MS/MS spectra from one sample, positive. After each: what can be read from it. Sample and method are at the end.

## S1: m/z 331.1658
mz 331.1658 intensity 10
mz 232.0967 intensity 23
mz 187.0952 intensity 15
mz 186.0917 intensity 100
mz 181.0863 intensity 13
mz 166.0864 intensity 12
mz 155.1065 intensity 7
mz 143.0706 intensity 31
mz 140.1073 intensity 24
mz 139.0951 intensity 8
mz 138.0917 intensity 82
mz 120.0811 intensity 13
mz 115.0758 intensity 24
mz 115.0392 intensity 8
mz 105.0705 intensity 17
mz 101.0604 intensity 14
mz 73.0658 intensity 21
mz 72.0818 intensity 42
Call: Small ions: 120.0811 C8H10N+, 115.0392 C5H7O3+, 105.0705 C8H9+, 101.0604 C5H9O2+, 73.0658 C4H9O+, 72.0818 C4H10N+. Formula candidates: C18H23N2O4+ 0.33. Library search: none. Eluted at 414 s.

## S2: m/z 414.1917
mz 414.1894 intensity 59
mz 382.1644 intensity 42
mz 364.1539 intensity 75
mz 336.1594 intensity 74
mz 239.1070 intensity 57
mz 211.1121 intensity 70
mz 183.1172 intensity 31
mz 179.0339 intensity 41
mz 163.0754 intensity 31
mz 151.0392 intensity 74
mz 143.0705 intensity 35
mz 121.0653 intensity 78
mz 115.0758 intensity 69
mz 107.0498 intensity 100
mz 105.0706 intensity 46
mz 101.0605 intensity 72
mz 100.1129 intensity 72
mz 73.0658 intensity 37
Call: Neutral losses: C8H13NO5 to 211.1121. Formula candidates: C23H28NO6+ 0.89. If right, neutral C23H27NO6, [M+H]+. Under C23H28NO6+: fragments: 382.1644 C22H24NO5+, 364.1539 C22H22NO4+, 336.1594 C21H22NO3+, 239.1070 C16H15O2+, 211.1121 C15H15O+, 183.1172 C14H15+, 179.0339 C9H7O4+, 163.0754 C10H11O2+, 151.0392 C8H7O3+, 121.0653 C8H9O+, 115.0758 C6H11O2+, 107.0498 C7H7O+, 105.0706 C8H9+, 101.0605 C5H9O2+, 100.1129 C6H14N+, 73.0658 C4H9O+. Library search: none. Eluted at 408 s.

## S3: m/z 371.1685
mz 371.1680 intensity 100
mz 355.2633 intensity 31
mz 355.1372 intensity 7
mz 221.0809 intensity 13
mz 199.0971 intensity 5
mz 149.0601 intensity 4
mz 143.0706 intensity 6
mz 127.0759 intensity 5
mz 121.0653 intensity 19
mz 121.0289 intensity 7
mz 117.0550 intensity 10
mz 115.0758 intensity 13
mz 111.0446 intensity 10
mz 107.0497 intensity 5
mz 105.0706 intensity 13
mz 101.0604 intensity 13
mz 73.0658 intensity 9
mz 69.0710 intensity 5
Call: Small ions: 117.0550 C5H9O3+, 105.0706 C8H9+, 101.0604 C5H9O2+, 73.0658 C4H9O+, 69.0710 C5H9+. Formula: undetermined. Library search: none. Eluted at 410 s.

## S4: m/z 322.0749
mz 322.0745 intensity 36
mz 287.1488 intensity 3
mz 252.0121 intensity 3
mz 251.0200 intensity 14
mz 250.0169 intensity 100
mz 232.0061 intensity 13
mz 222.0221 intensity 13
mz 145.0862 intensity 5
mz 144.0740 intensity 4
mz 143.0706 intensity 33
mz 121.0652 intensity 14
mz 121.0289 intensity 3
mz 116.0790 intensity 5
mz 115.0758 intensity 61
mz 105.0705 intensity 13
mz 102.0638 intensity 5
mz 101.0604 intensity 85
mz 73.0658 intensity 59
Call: Small ions: 105.0705 C8H9+, 101.0604 C5H9O2+, 73.0658 C4H9O+. Formula candidates: C15H16NO5S+ 0.44. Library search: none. Eluted at 408 s.

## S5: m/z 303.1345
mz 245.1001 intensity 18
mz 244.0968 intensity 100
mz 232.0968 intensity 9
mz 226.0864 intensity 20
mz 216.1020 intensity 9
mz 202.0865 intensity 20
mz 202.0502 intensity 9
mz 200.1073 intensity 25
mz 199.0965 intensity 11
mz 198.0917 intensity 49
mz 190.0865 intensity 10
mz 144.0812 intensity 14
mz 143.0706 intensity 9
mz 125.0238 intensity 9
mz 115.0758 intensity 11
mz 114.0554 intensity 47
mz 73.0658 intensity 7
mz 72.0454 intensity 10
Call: Best ion formula, uncertain: C16H19N2O4+. Estimated probability 0.61. Eluted at 413 s.
Peak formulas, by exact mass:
- m/z 244.0968 C14H14NO3+ (C2H5NO lost)
- m/z 232.0968 C13H14NO3+ (C3H5NO lost)
- m/z 226.0864 C14H12NO2+ (C2H7NO2 lost)
- m/z 216.1020 C13H14NO2+ (C3H5NO2 lost)
- m/z 202.0865 C12H12NO2+ (C4H7NO2 lost)
- m/z 202.0502 C11H8NO3+ (C5H11NO lost)
- m/z 200.1073 C13H14NO+ (C3H5NO3 lost)
- m/z 198.0917 C13H12NO+ (C3H7NO3 lost)
- m/z 190.0865 C11H12NO2+ (C5H7NO2 lost)
- m/z 144.0812 C10H10N+ (C6H9NO4 lost)
- m/z 125.0238 C6H5O3+ (C10H14N2O lost)
- m/z 115.0758 C6H11O2+ (C10H8N2O2 lost)
- m/z 114.0554 C5H8NO2+ (C11H11NO2 lost)
- m/z 73.0658 C4H9O+
- m/z 72.0454 C3H6NO+

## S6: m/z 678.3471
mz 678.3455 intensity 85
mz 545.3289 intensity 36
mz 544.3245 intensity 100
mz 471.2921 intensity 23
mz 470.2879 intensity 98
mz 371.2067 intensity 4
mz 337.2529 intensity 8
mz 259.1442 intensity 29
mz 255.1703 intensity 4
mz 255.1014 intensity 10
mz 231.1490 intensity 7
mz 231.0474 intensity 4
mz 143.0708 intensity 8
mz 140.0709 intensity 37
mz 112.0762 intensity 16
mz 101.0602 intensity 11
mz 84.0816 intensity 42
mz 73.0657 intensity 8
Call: Small ions: 84.0816 C5H10N+, 73.0657 C4H9O+. Often a marker: 84.0816 (lysine or pipecolate immonium); isomers are possible. Formula: undetermined. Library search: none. Eluted at 413 s.

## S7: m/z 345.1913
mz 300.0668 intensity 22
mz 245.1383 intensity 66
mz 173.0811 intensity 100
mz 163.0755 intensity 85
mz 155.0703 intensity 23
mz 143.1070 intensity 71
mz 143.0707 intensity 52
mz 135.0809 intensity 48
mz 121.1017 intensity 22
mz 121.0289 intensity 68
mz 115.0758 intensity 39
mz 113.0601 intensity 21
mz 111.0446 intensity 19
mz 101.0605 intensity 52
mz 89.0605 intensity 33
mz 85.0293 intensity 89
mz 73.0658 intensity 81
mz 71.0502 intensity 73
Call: Formula candidates: C17H29O7+ 0.71. Under C17H29O7+: peaks explained: 245.1383 C12H21O5+, 173.0811 C8H13O4+, 163.0755 C10H11O2+, 155.0703 C8H11O3+, 143.1070 C8H15O2+, 135.0809 C9H11O+, 121.1017 C9H13+, 121.0289 C7H5O2+, 115.0758 C6H11O2+, 113.0601 C6H9O2+, 111.0446 C6H7O2+, 101.0605 C5H9O2+, 89.0605 C4H9O2+, 85.0293 C4H5O2+, 73.0658 C4H9O+, 71.0502 C4H7O+. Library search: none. Eluted at 410 s.

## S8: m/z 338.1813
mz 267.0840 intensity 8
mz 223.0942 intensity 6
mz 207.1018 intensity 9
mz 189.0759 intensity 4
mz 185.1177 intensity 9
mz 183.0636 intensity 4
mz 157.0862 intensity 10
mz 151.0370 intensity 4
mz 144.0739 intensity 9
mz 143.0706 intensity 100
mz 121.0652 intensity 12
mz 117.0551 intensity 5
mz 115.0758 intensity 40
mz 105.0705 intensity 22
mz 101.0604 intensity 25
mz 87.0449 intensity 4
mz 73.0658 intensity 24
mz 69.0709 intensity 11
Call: Formula candidates: C14H28NO8+ 0.61. If right, neutral C14H24O8, [M+NH4]+. Under C14H28NO8+: peaks explained: 207.1018 C12H15O3+, 189.0759 C8H13O5+, 185.1177 C10H17O3+, 157.0862 C8H13O3+, 121.0652 C8H9O+, 117.0551 C5H9O3+, 115.0758 C6H11O2+, 105.0705 C8H9+, 101.0604 C5H9O2+, 73.0658 C4H9O+, 69.0709 C5H9+. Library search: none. Eluted at 414 s.

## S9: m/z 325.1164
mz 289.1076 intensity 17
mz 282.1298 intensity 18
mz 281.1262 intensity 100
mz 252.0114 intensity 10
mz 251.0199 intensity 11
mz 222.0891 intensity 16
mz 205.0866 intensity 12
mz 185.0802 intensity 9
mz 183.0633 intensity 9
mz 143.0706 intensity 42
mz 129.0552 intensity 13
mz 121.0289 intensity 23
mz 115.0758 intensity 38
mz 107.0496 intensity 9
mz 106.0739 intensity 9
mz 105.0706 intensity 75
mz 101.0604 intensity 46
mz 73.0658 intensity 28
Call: Small ions: 105.0706 C8H9+, 101.0604 C5H9O2+, 73.0658 C4H9O+. Formula: undetermined. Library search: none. Eluted at 413 s.

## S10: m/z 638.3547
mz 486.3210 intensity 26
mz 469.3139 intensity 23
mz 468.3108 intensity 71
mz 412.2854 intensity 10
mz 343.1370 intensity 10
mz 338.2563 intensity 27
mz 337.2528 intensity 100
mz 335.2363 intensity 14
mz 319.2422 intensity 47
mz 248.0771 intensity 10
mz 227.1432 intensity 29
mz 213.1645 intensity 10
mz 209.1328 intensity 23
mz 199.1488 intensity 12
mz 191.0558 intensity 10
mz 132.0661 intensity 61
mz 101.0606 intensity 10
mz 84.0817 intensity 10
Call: Best ion formula, uncertain: C33H52NO11+. Estimated probability 0.72. Eluted at 411 s.
Peak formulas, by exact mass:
- m/z 468.3108 C29H42NO4+ (C4H10O7 lost)
- m/z 412.2854 C26H38NO3+
- m/z 337.2528 C24H33O+
- m/z 335.2363 C24H31O+
- m/z 319.2422 C24H31+
- m/z 248.0771 C9H14NO7+
- m/z 227.1432 C16H19O+
- m/z 213.1645 C16H21+
- m/z 209.1328 C16H17+
- m/z 199.1488 C15H19+
- m/z 191.0558 C7H11O6+
- m/z 132.0661 C5H10NO3+
- m/z 101.0606 C5H9O2+
- m/z 84.0817 C5H10N+

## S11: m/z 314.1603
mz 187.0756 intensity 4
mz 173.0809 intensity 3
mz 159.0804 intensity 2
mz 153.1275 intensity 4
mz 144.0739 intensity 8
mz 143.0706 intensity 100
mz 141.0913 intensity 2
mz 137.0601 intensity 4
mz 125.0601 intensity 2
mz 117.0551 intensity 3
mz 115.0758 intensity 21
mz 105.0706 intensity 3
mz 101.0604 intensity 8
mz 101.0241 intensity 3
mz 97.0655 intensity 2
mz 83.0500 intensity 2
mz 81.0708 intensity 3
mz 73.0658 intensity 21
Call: Ion C15H24NO6+, likely [M+NH4]+ of C15H20O6; structure open. Estimated probability 0.76. Eluted at 414 s.
Peak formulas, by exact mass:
- m/z 187.0756 C12H11O2+ (C3H13NO4 lost)
- m/z 153.1275 C10H17O+ (C5H7NO5 lost)
- m/z 115.0758 C6H11O2+ (C9H13NO4 lost)
- m/z 101.0604 C5H9O2+
- m/z 73.0658 C4H9O+

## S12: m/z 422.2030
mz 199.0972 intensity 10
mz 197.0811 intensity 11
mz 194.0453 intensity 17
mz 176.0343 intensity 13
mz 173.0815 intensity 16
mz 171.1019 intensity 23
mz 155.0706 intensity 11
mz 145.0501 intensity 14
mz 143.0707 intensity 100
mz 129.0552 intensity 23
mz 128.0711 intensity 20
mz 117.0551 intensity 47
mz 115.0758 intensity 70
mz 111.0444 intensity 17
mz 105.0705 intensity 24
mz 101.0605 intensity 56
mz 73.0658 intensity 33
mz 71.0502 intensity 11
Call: Small ions: 117.0551 C5H9O3+, 105.0705 C8H9+, 101.0605 C5H9O2+, 73.0658 C4H9O+, 71.0502 C4H7O+. Formula candidates: C18H32NO10+ 0.48. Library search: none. Eluted at 414 s.

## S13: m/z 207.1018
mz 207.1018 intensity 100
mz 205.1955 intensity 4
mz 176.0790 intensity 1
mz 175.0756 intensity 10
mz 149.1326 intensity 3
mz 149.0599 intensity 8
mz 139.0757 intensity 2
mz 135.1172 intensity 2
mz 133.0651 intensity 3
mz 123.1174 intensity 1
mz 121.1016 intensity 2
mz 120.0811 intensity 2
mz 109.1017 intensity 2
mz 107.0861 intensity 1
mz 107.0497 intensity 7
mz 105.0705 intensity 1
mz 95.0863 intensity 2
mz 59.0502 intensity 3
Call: Neutral losses: CH4O to 175.0756, C3H2O3 to 121.1016. Formula candidates: C12H15O3+ 0.61. Under C12H15O3+: fragment formulas: 175.0756 C11H11O2+, 149.0599 C9H9O2+, 139.0757 C8H11O2+, 135.1172 C10H15+, 133.0651 C9H9O+, 123.1174 C9H15+, 121.1016 C9H13+, 109.1017 C8H13+, 107.0861 C8H11+, 107.0497 C7H7O+, 105.0705 C8H9+, 95.0863 C7H11+, 59.0502 C3H7O+. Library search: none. Eluted at 409 s.

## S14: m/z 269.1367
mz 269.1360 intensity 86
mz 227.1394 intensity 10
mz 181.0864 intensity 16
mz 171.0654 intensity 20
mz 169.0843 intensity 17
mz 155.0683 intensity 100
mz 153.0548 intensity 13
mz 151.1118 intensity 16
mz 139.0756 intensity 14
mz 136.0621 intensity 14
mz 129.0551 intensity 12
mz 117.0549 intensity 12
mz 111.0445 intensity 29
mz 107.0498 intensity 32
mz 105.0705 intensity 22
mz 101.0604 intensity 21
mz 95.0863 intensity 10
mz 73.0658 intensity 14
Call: Small ions: 117.0549 C5H9O3+, 105.0705 C8H9+, 101.0604 C5H9O2+, 95.0863 C7H11+, 73.0658 C4H9O+. Formula: undetermined. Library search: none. Eluted at 409 s.

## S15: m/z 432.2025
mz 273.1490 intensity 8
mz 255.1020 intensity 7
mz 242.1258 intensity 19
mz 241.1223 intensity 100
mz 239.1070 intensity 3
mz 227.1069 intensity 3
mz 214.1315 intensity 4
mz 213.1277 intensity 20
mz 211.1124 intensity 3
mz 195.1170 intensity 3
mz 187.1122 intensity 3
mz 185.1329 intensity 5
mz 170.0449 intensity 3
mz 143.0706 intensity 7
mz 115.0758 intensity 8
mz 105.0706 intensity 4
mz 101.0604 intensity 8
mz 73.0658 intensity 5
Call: Best ion formula, uncertain: C23H30NO7+. This ion alone may not settle the call. Estimated probability 0.70. Eluted at 409 s.
Peak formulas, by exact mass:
- m/z 273.1490 C17H21O3+ (C6H9NO4 lost)
- m/z 255.1020 C16H15O3+ (C7H15NO4 lost)
- m/z 241.1223 C16H17O2+ (C7H13NO5 lost)
- m/z 213.1277 C15H17O+
- m/z 185.1329 C14H17+
- m/z 115.0758 C6H11O2+
- m/z 101.0604 C5H9O2+
- m/z 73.0658 C4H9O+

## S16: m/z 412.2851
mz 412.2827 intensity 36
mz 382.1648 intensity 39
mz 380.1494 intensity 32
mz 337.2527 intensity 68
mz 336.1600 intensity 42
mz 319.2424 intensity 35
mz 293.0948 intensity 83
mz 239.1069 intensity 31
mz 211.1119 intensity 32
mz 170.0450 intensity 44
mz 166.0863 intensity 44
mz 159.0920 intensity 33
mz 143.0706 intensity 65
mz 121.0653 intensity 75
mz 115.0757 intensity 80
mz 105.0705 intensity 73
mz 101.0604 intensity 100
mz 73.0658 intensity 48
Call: Best ion formula, uncertain: C26H38NO3+. Estimated probability 0.54. Eluted at 411 s.
Peak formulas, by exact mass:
- m/z 412.2827 C26H38NO3+ precursor
- m/z 337.2527 C24H33O+ (C2H5NO2 lost)
- m/z 319.2424 C24H31+ (C2H7NO3 lost)
- m/z 239.1069 C16H15O2+ (C10H23NO lost)
- m/z 211.1119 C15H15O+
- m/z 166.0863 C9H12NO2+
- m/z 121.0653 C8H9O+
- m/z 115.0757 C6H11O2+
- m/z 105.0705 C8H9+
- m/z 101.0604 C5H9O2+
- m/z 73.0658 C4H9O+

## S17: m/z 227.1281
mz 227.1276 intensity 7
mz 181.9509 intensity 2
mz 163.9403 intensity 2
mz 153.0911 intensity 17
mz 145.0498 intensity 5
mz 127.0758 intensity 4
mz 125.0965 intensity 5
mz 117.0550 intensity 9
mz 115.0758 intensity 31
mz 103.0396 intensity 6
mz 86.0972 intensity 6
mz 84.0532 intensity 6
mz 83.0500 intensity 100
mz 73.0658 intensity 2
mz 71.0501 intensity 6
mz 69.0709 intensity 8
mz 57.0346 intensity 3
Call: Best ion formula, uncertain: C12H19O4+. Estimated probability 0.52. Eluted at 411 s.
Peak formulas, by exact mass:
- m/z 227.1276 C12H19O4+ precursor
- m/z 153.0911 C9H13O2+ (C3H6O2 lost)
- m/z 145.0498 C6H9O4+ (C6H10 lost)
- m/z 127.0758 C7H11O2+ (C5H8O2 lost)
- m/z 125.0965 C8H13O+ (C4H6O3 lost)
- m/z 117.0550 C5H9O3+ (C7H10O lost)
- m/z 115.0758 C6H11O2+ (C6H8O2 lost)
- m/z 103.0396 C4H7O3+ (C8H12O lost)
- m/z 83.0500 C5H7O+ (C7H12O3 lost)
- m/z 71.0501 C4H7O+ (C8H12O3 lost)
- m/z 69.0709 C5H9+ (C7H10O4 lost)

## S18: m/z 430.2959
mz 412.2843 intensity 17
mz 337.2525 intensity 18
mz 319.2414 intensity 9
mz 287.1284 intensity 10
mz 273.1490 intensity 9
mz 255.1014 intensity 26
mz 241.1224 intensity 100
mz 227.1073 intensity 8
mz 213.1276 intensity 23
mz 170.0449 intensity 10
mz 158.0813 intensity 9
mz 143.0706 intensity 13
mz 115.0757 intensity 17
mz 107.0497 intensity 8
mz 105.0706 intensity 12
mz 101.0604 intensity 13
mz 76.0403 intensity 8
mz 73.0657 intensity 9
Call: Best ion formula, uncertain: C26H40NO4+. Estimated probability 0.89. Eluted at 412 s.
Peak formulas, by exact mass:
- m/z 412.2843 C26H38NO3+ (H2O lost)
- m/z 337.2525 C24H33O+ (C2H7NO3 lost)
- m/z 319.2414 C24H31+ (C2H9NO4 lost)
- m/z 287.1284 C17H19O4+ (C9H21N lost)
- m/z 273.1490 C17H21O3+ (C9H19NO lost)
- m/z 241.1224 C16H17O2+ (C10H23NO2 lost)
- m/z 227.1073 C15H15O2+
- m/z 213.1276 C15H17O+
- m/z 170.0449 C7H8NO4+
- m/z 158.0813 C7H12NO3+
- m/z 115.0757 C6H11O2+
- m/z 107.0497 C7H7O+
- m/z 105.0706 C8H9+
- m/z 101.0604 C5H9O2+
- m/z 76.0403 C2H6NO2+
- m/z 73.0657 C4H9O+

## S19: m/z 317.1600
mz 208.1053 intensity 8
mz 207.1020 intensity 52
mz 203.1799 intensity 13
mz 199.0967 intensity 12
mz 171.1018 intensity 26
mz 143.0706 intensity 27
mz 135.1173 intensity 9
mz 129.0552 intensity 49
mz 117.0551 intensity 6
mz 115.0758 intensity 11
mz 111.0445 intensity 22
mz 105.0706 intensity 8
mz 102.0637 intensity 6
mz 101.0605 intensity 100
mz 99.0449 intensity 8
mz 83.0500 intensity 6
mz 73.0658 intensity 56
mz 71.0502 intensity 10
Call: Neutral losses: C6H10O4 to 171.1018. Formula candidates: C15H25O7+ 0.70; C16H21N4O3+ 0.27. If right, neutral C15H24O7, [M+H]+. Under C15H25O7+: assigned ions: 207.1020 C12H15O3+, 199.0967 C10H15O4+, 171.1018 C9H15O3+, 135.1173 C10H15+, 129.0552 C6H9O3+, 117.0551 C5H9O3+, 115.0758 C6H11O2+, 111.0445 C6H7O2+, 105.0706 C8H9+, 101.0605 C5H9O2+, 99.0449 C5H7O2+, 83.0500 C5H7O+, 73.0658 C4H9O+, 71.0502 C4H7O+. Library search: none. Eluted at 410 s.

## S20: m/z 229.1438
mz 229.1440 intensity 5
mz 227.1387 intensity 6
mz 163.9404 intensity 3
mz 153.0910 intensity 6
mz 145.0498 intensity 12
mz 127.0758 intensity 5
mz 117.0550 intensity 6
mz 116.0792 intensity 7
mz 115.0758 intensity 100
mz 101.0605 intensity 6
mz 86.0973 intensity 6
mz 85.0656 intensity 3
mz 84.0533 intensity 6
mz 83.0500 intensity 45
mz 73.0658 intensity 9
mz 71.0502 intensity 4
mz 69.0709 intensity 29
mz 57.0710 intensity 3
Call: Best ion formula, uncertain: C12H21O4+. This spectrum alone may not be enough to confirm it. Estimated probability 0.75. Eluted at 410 s.
Peak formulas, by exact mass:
- m/z 153.0910 C9H13O2+ (C3H8O2 lost)
- m/z 145.0498 C6H9O4+ (C6H12 lost)
- m/z 127.0758 C7H11O2+ (C5H10O2 lost)
- m/z 117.0550 C5H9O3+ (C7H12O lost)
- m/z 115.0758 C6H11O2+ (C6H10O2 lost)
- m/z 101.0605 C5H9O2+ (C7H12O2 lost)
- m/z 83.0500 C5H7O+ (C7H14O3 lost)
- m/z 73.0658 C4H9O+ (C8H12O3 lost)
- m/z 71.0502 C4H7O+ (C8H14O3 lost)
- m/z 69.0709 C5H9+ (C7H12O4 lost)

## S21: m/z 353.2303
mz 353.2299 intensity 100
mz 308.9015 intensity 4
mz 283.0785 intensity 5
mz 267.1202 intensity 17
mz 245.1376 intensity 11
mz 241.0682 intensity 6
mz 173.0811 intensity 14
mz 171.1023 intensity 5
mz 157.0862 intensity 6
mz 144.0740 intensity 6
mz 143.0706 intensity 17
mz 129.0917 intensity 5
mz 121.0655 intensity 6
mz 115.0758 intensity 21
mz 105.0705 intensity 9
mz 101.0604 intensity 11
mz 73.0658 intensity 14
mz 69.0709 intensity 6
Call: Small ions: 105.0705 C8H9+, 101.0604 C5H9O2+, 73.0658 C4H9O+, 69.0709 C5H9+. Formula: undetermined. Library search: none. Eluted at 409 s.

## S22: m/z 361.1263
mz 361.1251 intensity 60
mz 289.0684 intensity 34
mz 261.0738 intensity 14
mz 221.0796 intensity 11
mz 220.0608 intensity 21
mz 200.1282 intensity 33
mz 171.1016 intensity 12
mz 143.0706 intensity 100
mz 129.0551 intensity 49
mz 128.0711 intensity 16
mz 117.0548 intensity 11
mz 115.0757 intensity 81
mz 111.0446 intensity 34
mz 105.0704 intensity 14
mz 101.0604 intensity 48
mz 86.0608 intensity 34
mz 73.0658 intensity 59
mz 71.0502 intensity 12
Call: Best ion formula, uncertain: C17H22NaO7+. This ion alone may not settle the call. Estimated probability 0.56. Eluted at 413 s.
Peak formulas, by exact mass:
- m/z 361.1251 C17H22NaO7+ precursor
- m/z 289.0684 C13H14NaO6+ (C4H8O lost)
- m/z 261.0738 C12H14NaO5+ (C5H8O2 lost)
- m/z 221.0796 C10H14NaO4+ (C7H8O3 lost)
- m/z 171.1016 C9H15O3+ (C8H7NaO4 lost)
- m/z 129.0551 C6H9O3+
- m/z 117.0548 C5H9O3+
- m/z 115.0757 C6H11O2+
- m/z 111.0446 C6H7O2+
- m/z 105.0704 C8H9+
- m/z 101.0604 C5H9O2+
- m/z 73.0658 C4H9O+
- m/z 71.0502 C4H7O+

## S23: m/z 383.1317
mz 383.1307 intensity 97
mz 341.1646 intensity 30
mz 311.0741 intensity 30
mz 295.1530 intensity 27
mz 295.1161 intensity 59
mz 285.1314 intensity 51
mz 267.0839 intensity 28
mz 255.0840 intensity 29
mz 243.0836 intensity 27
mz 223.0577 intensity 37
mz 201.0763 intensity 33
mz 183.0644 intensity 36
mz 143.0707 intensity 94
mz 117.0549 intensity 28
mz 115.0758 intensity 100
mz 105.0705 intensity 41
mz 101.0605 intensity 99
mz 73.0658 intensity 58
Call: Small ions: 117.0549 C5H9O3+, 105.0705 C8H9+, 101.0605 C5H9O2+, 73.0658 C4H9O+. Formula: undetermined. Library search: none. Eluted at 411 s.

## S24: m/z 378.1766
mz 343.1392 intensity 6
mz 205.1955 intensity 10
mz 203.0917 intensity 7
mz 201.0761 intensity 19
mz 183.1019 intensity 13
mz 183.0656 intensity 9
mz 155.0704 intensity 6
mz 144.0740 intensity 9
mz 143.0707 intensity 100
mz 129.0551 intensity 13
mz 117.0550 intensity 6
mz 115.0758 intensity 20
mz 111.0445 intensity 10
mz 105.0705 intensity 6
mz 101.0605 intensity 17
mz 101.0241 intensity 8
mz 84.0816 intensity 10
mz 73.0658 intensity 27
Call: Best ion formula, uncertain: C16H28NO9+. Estimated probability 0.64. Eluted at 409 s.
Peak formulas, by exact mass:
- m/z 343.1392 C16H23O8+ (H2O + NH3 lost)
- m/z 203.0917 C9H15O5+ (C7H13NO4 lost)
- m/z 201.0761 C9H13O5+ (C7H15NO4 lost)
- m/z 183.1019 C10H15O3+ (C6H13NO6 lost)
- m/z 183.0656 C9H11O4+ (C7H17NO5 lost)
- m/z 155.0704 C8H11O3+
- m/z 129.0551 C6H9O3+
- m/z 117.0550 C5H9O3+
- m/z 115.0758 C6H11O2+
- m/z 111.0445 C6H7O2+
- m/z 105.0705 C8H9+
- m/z 101.0605 C5H9O2+
- m/z 101.0241 C4H5O3+
- m/z 73.0658 C4H9O+

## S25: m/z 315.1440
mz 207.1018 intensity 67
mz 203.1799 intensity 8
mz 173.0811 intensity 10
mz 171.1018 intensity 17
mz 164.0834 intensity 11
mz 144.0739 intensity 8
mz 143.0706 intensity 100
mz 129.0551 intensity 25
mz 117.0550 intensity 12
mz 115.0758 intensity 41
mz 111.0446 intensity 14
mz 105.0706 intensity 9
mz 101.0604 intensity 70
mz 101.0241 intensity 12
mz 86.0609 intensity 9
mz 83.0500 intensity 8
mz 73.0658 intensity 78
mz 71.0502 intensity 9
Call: Formula candidates: C15H23O7+ 0.77. If right, neutral C15H22O7, [M+H]+. Under C15H23O7+: main product ions: 207.1018 C12H15O3+, 173.0811 C8H13O4+, 171.1018 C9H15O3+, 129.0551 C6H9O3+, 117.0550 C5H9O3+, 115.0758 C6H11O2+, 111.0446 C6H7O2+, 105.0706 C8H9+, 101.0604 C5H9O2+, 101.0241 C4H5O3+, 83.0500 C5H7O+, 73.0658 C4H9O+, 71.0502 C4H7O+. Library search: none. Eluted at 411 s.

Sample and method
Source: Fusarium fujikuroi
Mass spectrometer: Q Exactive
Sample: material: culture extract; medium: high-nitrogen ICI medium (60 mM NH4NO3); treatment: conditioned medium of R. solanacearum ΔrmyA mutant (no ralsolamycin)
Data set: Fusarium
